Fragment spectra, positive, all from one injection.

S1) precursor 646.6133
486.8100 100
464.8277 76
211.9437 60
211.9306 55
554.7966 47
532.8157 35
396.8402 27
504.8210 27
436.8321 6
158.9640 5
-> Reads as inorganic or metal-containing ion. Estimated probability 0.80. Observed at 1620 s.

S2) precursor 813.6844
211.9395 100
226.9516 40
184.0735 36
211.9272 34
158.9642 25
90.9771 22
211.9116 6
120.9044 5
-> Best ion formula, uncertain: C47H94N2O6P+. Much of the strong signal is not assigned to this ion. Observed at 1626 s.

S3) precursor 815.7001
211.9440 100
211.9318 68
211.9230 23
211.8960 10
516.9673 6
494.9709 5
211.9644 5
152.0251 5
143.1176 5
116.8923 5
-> Best ion formula, uncertain: C47H96N2O6P+. Much of the strong signal is not assigned to this ion. Observed at 1641 s.

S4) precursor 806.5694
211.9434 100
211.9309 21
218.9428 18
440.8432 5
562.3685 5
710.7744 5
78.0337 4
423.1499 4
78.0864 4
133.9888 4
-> Best ion formula, uncertain: C46H81NO8P+. Much of the strong signal is not assigned to this ion. Observed at 1655 s.

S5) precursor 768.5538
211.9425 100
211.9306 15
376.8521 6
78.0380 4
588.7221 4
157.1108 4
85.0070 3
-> Best ion formula, uncertain: C43H79NO8P+. Much of the strong signal is not assigned to this ion. Observed at 1660 s.

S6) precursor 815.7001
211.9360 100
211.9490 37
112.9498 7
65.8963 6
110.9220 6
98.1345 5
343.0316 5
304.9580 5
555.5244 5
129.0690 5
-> Best ion formula, uncertain: C47H96N2O6P+. Much of the strong signal is not assigned to this ion. Observed at 1689 s.

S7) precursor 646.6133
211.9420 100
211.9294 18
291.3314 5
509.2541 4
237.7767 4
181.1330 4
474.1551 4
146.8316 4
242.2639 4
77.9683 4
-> Reads as inorganic or metal-containing ion. Estimated probability 0.65. Observed at 1692 s.

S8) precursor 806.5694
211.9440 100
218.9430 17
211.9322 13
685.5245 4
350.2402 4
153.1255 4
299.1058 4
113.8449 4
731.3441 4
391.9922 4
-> Best ion formula, uncertain: C46H81NO8P+. Much of the strong signal is not assigned to this ion. Observed at 1703 s.

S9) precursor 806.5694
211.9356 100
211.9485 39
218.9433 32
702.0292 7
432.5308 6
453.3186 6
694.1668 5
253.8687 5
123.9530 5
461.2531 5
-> Best ion formula, uncertain: C46H81NO8P+. Much of the strong signal is not assigned to this ion. Observed at 1726 s.

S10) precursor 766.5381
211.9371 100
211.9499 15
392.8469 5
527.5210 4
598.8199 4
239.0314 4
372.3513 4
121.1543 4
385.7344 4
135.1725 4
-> Best ion formula, uncertain: C43H77NO8P+. Much of the strong signal is not assigned to this ion. Observed at 1736 s.

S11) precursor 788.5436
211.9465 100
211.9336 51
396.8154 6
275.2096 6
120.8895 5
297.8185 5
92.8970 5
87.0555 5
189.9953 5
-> Best ion formula, uncertain: C42H79NO10P+. Much of the strong signal is not assigned to this ion. Observed at 1739 s.

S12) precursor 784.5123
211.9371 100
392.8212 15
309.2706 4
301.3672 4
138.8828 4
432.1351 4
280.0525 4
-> Best ion formula, uncertain: C42H75NO10P+. Observed at 1742 s.

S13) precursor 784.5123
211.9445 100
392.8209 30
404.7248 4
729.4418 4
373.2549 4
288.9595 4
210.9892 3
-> Best ion formula, uncertain: C42H75NO10P+. Much of the strong signal is not assigned to this ion. Observed at 1766 s.

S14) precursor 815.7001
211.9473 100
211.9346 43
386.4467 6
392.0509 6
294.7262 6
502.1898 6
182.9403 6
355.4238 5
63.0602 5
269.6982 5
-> Best ion formula, uncertain: C47H96N2O6P+. Much of the strong signal is not assigned to this ion. Observed at 1785 s.

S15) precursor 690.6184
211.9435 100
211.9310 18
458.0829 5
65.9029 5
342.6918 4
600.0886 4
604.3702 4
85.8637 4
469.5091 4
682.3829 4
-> Reads as inorganic or metal-containing ion. Estimated probability 0.65. Observed at 1797 s.

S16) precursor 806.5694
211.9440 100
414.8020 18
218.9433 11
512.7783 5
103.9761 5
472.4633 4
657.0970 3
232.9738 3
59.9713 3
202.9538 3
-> Best ion formula, uncertain: C46H81NO8P+. Much of the strong signal is not assigned to this ion. Observed at 1798 s.

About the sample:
Organism: Saccharomyces cerevisiae
MS platform: Q Exactive
Study design: Targeted lipidomics validation of LipidCreator transition lists in a yeast lipid matrix. Target lipids were spiked into Saccharomyces cerevisiae extract alongside decoy lipids to assess true and false identifications. No experimental group comparison is designed.
This injection: material: yeast lipid extract spiked with target lipid standards; method: LC-MS PRM, Q Exactive HF, C18 reverse phase
Study: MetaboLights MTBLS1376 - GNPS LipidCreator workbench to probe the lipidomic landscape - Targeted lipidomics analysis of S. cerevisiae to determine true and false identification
Tags: GNPS Metabolomics MetaboLights
MassIVE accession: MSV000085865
